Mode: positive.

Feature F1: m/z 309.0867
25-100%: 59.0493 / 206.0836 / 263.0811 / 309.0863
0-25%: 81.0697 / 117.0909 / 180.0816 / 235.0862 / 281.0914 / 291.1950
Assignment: [M+H]+ of C17H12N2O4, probably Flazin, O=C(O)c1cc2c([nH]c3ccccc32)c(-c2ccc(CO)o2)n1. Likely class: Harmala alkaloids. RT = 5.0 min.
Possible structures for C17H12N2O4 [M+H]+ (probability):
Flazin, O=C(O)c1cc2c([nH]c3ccccc32)c(-c2ccc(CO)o2)n1 (0.72)
not listed (0.28)
Fragment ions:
206.0836: C14H10N2+•
235.0862: C15H11N2O+ (C2H2O3 lost)
263.0811: C16H11N2O2+ (CH2O2 lost)
281.0914: C16H13N2O3+ (CO lost)
309.0863: C17H13N2O4+ (precursor)

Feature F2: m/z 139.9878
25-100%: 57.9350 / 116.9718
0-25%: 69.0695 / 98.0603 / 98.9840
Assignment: Likely inorganic or metal-containing ion. RT = 4.8 min

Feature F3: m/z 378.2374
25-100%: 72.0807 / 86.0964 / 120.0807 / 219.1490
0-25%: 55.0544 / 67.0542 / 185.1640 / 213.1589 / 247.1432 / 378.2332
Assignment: [M+H]+ of C20H31N3O4; a weak lead is Phe-Leu-Val, CC(C)CC(NC(=O)C(N)Cc1ccccc1)C(=O)NC(C(=O)O)C(C)C or something close to it. Likely class: Polypeptides. RT = 4.5 min.
Fragment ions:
72.0807: C4H10N+
86.0964: C5H12N+
120.0807: C8H10N+
185.1640: C10H21N2O+
213.1589: C11H21N2O2+
219.1490: C13H19N2O+
247.1432: C14H19N2O2+

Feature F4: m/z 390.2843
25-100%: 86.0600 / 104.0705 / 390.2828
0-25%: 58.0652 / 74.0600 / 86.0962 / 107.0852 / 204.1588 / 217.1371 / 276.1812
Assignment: Tentative composition C20H40NO6+. This scan alone may not settle the call. RT = 4.9 min.
Fragment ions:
58.0652: C3H8N+
74.0600: C3H8NO+
86.0600: C4H8NO+
86.0962: C5H12N+
104.0705: C4H10NO2+
107.0852: C8H11+
204.1588: C10H22NO3+
276.1812: C13H26NO5+
390.2828: C20H40NO6+ (precursor)

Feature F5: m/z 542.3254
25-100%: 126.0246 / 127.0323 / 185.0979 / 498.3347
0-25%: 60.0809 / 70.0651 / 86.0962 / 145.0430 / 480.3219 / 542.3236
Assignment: Neutral losses: CO2 to 498.3347. Fragments with one fitting formula: 86.0962 C5H12N+, 70.0651 C4H8N+, 60.0809 C3H10N+. Possible markers: 86.0962 (leucine or isoleucine immonium). RT = 4.7 min

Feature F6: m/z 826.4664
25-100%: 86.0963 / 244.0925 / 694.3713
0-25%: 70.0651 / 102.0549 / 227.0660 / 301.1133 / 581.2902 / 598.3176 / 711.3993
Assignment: Tentative composition C37H64N9O12+. RT = 4.7 min.
Fragment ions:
70.0651: C4H8N+
86.0963: C5H12N+
102.0549: C4H8NO2+
227.0660: C9H11N2O5+
244.0925: C9H14N3O5+
598.3176: C26H44N7O9+
694.3713: C27H52N9O12+

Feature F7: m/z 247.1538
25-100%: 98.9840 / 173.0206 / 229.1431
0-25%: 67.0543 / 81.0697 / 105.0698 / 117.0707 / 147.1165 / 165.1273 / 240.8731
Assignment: Ion formula C12H23O5+; adduct and structure open. This scan alone may not settle the call. Some main peaks are unassigned, so the spectrum may be mixed. RT = 4.6 min

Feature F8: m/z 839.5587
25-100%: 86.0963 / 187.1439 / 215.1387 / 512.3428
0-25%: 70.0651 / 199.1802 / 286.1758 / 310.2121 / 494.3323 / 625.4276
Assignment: Likely formula C41H74N8O10 ([M+H]+, ion C41H75N8O10+). RT = 5.1 min.
Fragment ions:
70.0651: C4H8N+
86.0963: C5H12N+
187.1439: C9H19N2O2+
199.1802: C11H23N2O+
215.1387: C10H19N2O3+
286.1758: C13H24N3O4+
310.2121: C16H28N3O3+
625.4276: C31H57N6O7+

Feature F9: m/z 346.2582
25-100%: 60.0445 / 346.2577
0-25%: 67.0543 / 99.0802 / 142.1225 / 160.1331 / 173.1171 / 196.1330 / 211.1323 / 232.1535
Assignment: Tentative composition C18H36NO5+. This scan alone may not settle the call. RT = 4.8 min.
Fragment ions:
60.0445: C2H6NO+
99.0802: C6H11O+
142.1225: C8H16NO+
160.1331: C8H18NO2+
173.1171: C9H17O3+
232.1535: C11H22NO4+
346.2577: C18H36NO5+ (precursor)

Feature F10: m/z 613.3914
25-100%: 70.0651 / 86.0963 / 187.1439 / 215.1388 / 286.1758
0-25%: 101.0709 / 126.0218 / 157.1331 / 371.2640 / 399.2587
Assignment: [M+H]+ of C29H52N6O8; a weak lead is CCC(C)C(NC(=O)C(N)C(C)O)C(=O)NC(CC(C)C)C(=O)NC(C)C(=O)N1CCCC1C(=O)NC(C(=O)O)C(C)C or something close to it. RT = 4.6 min.
Fragment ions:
70.0651: C4H8N+
86.0963: C5H12N+
101.0709: C4H9N2O+
157.1331: C8H17N2O+
187.1439: C9H19N2O2+
215.1388: C10H19N2O3+
286.1758: C13H24N3O4+
371.2640: C18H35N4O4+
399.2587: C19H35N4O5+

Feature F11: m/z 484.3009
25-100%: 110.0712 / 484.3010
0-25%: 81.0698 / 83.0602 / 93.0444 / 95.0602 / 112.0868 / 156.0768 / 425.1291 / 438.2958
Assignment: Likely formula C24H41N3O7 ([M+H]+, ion C24H42N3O7+). Likely class: Carboxylic acids and derivatives. This scan alone may not settle the call. RT = 4.7 min.
Fragment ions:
81.0698: C6H9+
83.0602: C4H7N2+
93.0444: C5H5N2+
95.0602: C5H7N2+
110.0712: C5H8N3+
112.0868: C5H10N3+
156.0768: C6H10N3O2+
438.2958: C23H40N3O5+ (CH2O2 lost)
484.3010: C24H42N3O7+ (precursor)

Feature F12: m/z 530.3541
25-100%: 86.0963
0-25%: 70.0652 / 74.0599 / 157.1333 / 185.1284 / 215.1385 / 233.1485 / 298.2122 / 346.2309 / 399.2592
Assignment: Likely formula C25H47N5O7 ([M+H]+, ion C25H48N5O7+). Likely class: Carboxylic acids and derivatives. RT = 4.6 min.
Fragment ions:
70.0652: C4H8N+
74.0599: C3H8NO+
86.0963: C5H12N+
157.1333: C8H17N2O+
185.1284: C9H17N2O2+
215.1385: C10H19N2O3+
233.1485: C10H21N2O4+
298.2122: C15H28N3O3+
399.2592: C19H35N4O5+

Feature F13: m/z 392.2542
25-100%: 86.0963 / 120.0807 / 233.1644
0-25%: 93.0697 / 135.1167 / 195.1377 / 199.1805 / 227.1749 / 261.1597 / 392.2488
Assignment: [M+H]+ of C21H33N3O4; a weak lead is Phe-Leu-Ile, CCC(C)C(NC(=O)C(CC(C)C)NC(=O)C(N)Cc1ccccc1)C(=O)O or something close to it. Likely class: Polypeptides. RT = 4.6 min.
Fragment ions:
86.0963: C5H12N+
93.0697: C7H9+
120.0807: C8H10N+
135.1167: C10H15+
195.1377: C12H19O2+
199.1805: C11H23N2O+
227.1749: C12H23N2O2+
233.1644: C14H21N2O+
261.1597: C15H21N2O2+

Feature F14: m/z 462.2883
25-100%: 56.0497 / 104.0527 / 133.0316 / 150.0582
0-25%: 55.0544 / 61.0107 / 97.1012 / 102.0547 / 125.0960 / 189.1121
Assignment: Tentative composition C23H44NO6S+. RT = 4.6 min.
Fragment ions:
55.0544: C4H7+
56.0497: C3H6N+
61.0107: C2H5S+
97.1012: C7H13+
102.0547: C4H8NO2+
104.0527: C4H10NS+
125.0960: C8H13O+
133.0316: C5H9O2S+
150.0582: C5H12NO2S+
189.1121: C9H17O4+

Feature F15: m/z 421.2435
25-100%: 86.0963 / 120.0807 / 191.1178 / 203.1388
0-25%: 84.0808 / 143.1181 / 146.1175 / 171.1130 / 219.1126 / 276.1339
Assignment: Likely formula C21H32N4O5 ([M+H]+, ion C21H33N4O5+). RT = 4.6 min.
Fragment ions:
84.0808: C5H10N+
86.0963: C5H12N+
120.0807: C8H10N+
143.1181: C7H15N2O+
146.1175: C7H16NO2+
171.1130: C8H15N2O2+
191.1178: C11H15N2O+
203.1388: C9H19N2O3+
219.1126: C12H15N2O2+
276.1339: C14H18N3O3+

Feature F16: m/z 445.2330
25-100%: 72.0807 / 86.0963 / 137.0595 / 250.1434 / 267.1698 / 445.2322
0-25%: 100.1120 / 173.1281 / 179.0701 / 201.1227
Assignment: [M+H]+ of C24H32N2O6; best candidate, uncertain: JBIR-94, COc1cc(CCC(=O)NCCCCNC(=O)CCc2ccc(O)c(OC)c2)ccc1O. Likely class: Phenols. RT = 4.6 min.
Possible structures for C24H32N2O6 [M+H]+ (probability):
JBIR-94, COc1cc(CCC(=O)NCCCCNC(=O)CCc2ccc(O)c(OC)c2)ccc1O (0.67)
not listed (0.33)
Fragment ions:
72.0807: C4H10N+
86.0963: C5H12N+
100.1120: C6H14N+
137.0595: C8H9O2+
173.1281: C8H17N2O2+
179.0701: C10H11O3+
201.1227: C9H17N2O3+
250.1434: C14H20NO3+
267.1698: C14H23N2O3+
445.2322: C24H33N2O6+ (precursor)

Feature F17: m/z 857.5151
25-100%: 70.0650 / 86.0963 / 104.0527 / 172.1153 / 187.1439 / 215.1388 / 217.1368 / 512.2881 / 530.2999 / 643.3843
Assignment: Tentative composition C40H73N8O10S+. RT = 5.0 min.
Fragment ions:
70.0650: C4H8N+
86.0963: C5H12N+
104.0527: C4H10NS+
172.1153: C9H18NS+
187.1439: C9H19N2O2+
215.1388: C10H19N2O3+
217.1368: C10H21N2OS+

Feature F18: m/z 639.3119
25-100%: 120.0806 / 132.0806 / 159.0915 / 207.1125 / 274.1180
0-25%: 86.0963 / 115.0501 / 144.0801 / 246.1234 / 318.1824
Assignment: Tentative composition C32H43N6O8+. This ion alone may not settle the call. RT = 4.7 min.
Fragment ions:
86.0963: C5H12N+
115.0501: C4H7N2O2+
120.0806: C8H10N+
132.0806: C9H10N+
144.0801: C10H10N+
159.0915: C10H11N2+
207.1125: C11H15N2O2+
246.1234: C13H16N3O2+
274.1180: C14H16N3O3+

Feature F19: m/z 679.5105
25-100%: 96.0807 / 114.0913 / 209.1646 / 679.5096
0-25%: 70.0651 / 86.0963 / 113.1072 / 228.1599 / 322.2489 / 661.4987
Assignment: [M+H]+ of C36H66N6O6, probably O=C1CCCCCNC(=O)CCCCCNC(=O)CCCCCNC(=O)CCCCCNC(=O)CCCCCNC(=O)CCCCCN1. Likely class: Lactams. RT = 4.5 min.
Possible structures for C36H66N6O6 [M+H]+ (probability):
O=C1CCCCCNC(=O)CCCCCNC(=O)CCCCCNC(=O)CCCCCNC(=O)CCCCCNC(=O)CCCCCN1 (0.73)
not listed (0.27)
Fragment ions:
70.0651: C4H8N+
86.0963: C5H12N+
96.0807: C6H10N+
113.1072: C6H13N2+
114.0913: C6H12NO+
209.1646: C12H21N2O+
228.1599: C12H22NO3+
322.2489: C18H32N3O2+
661.4987: C36H65N6O5+ (H2O lost)
679.5096: C36H67N6O6+ (precursor)

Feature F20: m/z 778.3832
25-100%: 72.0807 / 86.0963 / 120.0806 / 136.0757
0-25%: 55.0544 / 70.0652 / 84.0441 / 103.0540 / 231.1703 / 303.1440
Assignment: Tentative composition C32H57N8O12S+. The selected precursor is its M+1 isotope peak. RT = 4.6 min

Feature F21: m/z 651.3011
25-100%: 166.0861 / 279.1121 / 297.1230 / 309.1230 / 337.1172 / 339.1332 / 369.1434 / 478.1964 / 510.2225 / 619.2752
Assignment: Likely formula C34H42N4O9 ([M+H]+, ion C34H43N4O9+). Likely class: Tetrapyrroles and derivatives. RT = 4.5 min.
Possible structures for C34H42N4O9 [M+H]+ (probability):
COC(=O)C1C(=O)c2c([nH]c(CC3NC(=O)C(C)=C3CCO)c2C)C1c1[nH]c(CC2NC(=O)C(CCO)=C2C)c(C)c1CCC(=O)O (in silico) (0.06)
COC(=O)C1C(=O)c2c([nH]c(Cc3[nH]c(C=O)c(C)c3CCO)c2C)C1c1[nH]c(CC2NC(=O)C(CO)C2C)c(C)c1CCC(=O)O (in silico) (0.04)
not listed (0.90)
Fragment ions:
166.0861: C9H12NO2+
279.1121: C17H15N2O2+
297.1230: C17H17N2O3+
309.1230: C18H17N2O3+
337.1172: C19H17N2O4+
339.1332: C19H19N2O4+
369.1434: C20H21N2O5+
478.1964: C26H28N3O6+
510.2225: C27H32N3O7+
619.2752: C33H39N4O8+ (CH4O lost)

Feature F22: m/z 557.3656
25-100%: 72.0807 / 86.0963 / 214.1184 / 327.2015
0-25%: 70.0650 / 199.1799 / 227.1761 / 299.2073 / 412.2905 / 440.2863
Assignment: Fragments with one fitting formula: 86.0963 C5H12N+, 72.0807 C4H10N+, 70.0650 C4H8N+. Possible markers: 86.0963 (leucine or isoleucine immonium), 70.0650 (proline immonium). RT = 4.5 min

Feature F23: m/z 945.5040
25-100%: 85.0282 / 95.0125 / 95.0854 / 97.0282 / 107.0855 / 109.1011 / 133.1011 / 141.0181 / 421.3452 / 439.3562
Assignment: Fragments with one fitting formula: 141.0181 C6H5O4+, 133.1011 C10H13+, 109.1011 C8H13+, 107.0855 C8H11+, 97.0282 C5H5O2+, 95.0854 C7H11+, 95.0125 C5H3O2+, 85.0282 C4H5O2+. RT = 4.7 min

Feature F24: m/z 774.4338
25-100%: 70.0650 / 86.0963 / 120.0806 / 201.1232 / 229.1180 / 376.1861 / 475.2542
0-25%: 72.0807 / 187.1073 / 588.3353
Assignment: Fragments with one fitting formula: 120.0806 C8H10N+, 86.0963 C5H12N+, 72.0807 C4H10N+, 70.0650 C4H8N+. Possible markers: 120.0806 (phenylalanine immonium), 86.0963 (leucine or isoleucine immonium), 70.0650 (proline immonium). RT = 4.8 min

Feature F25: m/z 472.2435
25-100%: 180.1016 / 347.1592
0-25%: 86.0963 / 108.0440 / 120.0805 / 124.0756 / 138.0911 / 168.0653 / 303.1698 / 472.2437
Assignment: Tentative composition C25H34N3O6+. This ion alone may not settle the call. RT = 4.9 min.
Fragment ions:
86.0963: C5H12N+
108.0440: C6H6NO+
124.0756: C7H10NO+
138.0911: C8H12NO+
168.0653: C8H10NO3+
180.1016: C10H14NO2+
303.1698: C17H23N2O3+
347.1592: C18H23N2O5+
472.2437: C25H34N3O6+ (precursor)

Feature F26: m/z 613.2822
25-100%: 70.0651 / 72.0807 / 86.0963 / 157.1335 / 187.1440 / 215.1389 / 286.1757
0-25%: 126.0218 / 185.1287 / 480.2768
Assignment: [M+NH4]+ of C26H45NO10S2; a weak lead is 3-Sulfocholyltaurine, CC(CCC(=O)NCCS(=O)(=O)O)C1CCC2C3C(O)CC4CC(OS(=O)(=O)O)CCC4(C)C3CC(O)C12C or something close to it. Likely class: Steroids and steroid derivatives. This scan alone may not settle the call. RT = 4.5 min.
Possible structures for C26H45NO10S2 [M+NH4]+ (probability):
3-Sulfocholyltaurine, CC(CCC(=O)NCCS(=O)(=O)O)C1CCC2C3C(O)CC4CC(OS(=O)(=O)O)CCC4(C)C3CC(O)C12C (0.13)
CC(CCC(=O)NCCS(=O)(=O)O)C1CCC2C3C(OS(=O)(=O)O)CC4CC(O)CCC4(C)C3CC(O)C12C (0.06)
CC(CCC(=O)NCCS(=O)(=O)O)C1CCC2C3C(OS(=O)(=O)O)C(O)C4CC(O)CCC4(C)C3CCC12C (0.04)
not listed (0.77)
Fragment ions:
70.0651: C4H8N+
72.0807: C4H10N+
86.0963: C5H12N+
126.0218: C2H8NO3S+
157.1335: C8H17N2O+
185.1287: C9H17N2O2+
187.1440: C9H19N2O2+
215.1389: C10H19N2O3+
286.1757: C19H26S+•

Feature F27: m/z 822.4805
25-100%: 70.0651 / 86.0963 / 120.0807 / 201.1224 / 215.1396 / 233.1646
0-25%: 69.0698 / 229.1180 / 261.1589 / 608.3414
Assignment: Fragments with one fitting formula: 120.0807 C8H10N+, 86.0963 C5H12N+, 70.0651 C4H8N+, 69.0698 C5H9+. Possible markers: 120.0807 (phenylalanine immonium), 86.0963 (leucine or isoleucine immonium), 70.0651 (proline immonium). RT = 5.0 min

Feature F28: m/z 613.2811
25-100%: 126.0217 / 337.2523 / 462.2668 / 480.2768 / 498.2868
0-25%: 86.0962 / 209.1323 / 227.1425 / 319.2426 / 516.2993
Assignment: Ion formula C26H49N2O10S2+; adduct and structure open. Likely class: Steroids and steroid derivatives. RT = 4.9 min.
Fragment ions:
86.0962: C5H12N+
126.0217: C2H8NO3S+
227.1425: C16H19O+
319.2426: C24H31+
516.2993: C26H46NO7S+ (H3NO3S lost)

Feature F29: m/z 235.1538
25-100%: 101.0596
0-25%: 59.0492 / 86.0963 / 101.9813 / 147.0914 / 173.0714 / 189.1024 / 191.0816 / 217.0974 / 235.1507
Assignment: Tentative composition C11H23O5+. RT = 4.7 min.
Fragment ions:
59.0492: C3H7O+
101.0596: C5H9O2+

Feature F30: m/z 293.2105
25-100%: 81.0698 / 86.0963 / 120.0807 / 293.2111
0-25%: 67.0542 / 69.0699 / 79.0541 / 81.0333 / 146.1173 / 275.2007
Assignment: Neutral losses: H2O to 275.2007. Fragments with one fitting formula: 86.0963 C5H12N+, 81.0698 C6H9+, 81.0333 C5H5O+, 79.0541 C6H7+, 69.0699 C5H9+, 67.0542 C5H7+. Possible markers: 86.0963 (leucine or isoleucine immonium). RT = 4.6 min

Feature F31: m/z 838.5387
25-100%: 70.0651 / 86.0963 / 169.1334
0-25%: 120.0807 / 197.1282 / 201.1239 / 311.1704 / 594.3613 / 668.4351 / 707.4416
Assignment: Fragments with one fitting formula: 169.1334 C9H17N2O+, 120.0807 C8H10N+, 86.0963 C5H12N+, 70.0651 C4H8N+. Possible markers: 86.0963 (leucine or isoleucine immonium), 70.0651 (proline immonium). RT = 5.0 min

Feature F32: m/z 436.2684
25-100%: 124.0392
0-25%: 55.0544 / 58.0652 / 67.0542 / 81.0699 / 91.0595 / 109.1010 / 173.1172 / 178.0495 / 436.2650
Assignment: Fragments with one fitting formula: 173.1172 C9H17O3+, 124.0392 C6H6NO2+, 109.1010 C8H13+, 81.0699 C6H9+, 67.0542 C5H7+, 58.0652 C3H8N+, 55.0544 C4H7+. Formula candidates: C24H38NO6+, score 0.50. RT = 5.2 min

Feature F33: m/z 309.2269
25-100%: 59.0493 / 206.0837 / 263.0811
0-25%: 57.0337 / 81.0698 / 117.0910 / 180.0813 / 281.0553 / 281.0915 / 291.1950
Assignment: Likely formula C15H32O6 ([M+H]+, ion C15H33O6+). RT = 5.0 min

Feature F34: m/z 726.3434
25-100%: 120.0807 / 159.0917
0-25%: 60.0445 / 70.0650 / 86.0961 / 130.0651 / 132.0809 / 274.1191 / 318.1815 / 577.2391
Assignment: Fragments with one fitting formula: 159.0917 C10H11N2+, 132.0809 C9H10N+, 130.0651 C9H8N+, 120.0807 C8H10N+, 86.0961 C5H12N+, 70.0650 C4H8N+, 60.0445 C2H6NO+. Possible markers: 159.0917 (tryptophan immonium), 120.0807 (phenylalanine immonium). Formula candidates: C34H52N3O14+, score 0.14. RT = 4.7 min

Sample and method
Organism: Mus musculus
Instrument: Q Exactive
Preparation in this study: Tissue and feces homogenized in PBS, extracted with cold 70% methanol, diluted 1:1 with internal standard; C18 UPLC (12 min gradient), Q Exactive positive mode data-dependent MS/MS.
Material: feces
Extract: 70% methanol
Genotype: heterozygous Baat knockout
Data set: BAAT knockout mouse metabolome
Tags: Mouse, bile acid, BAAT
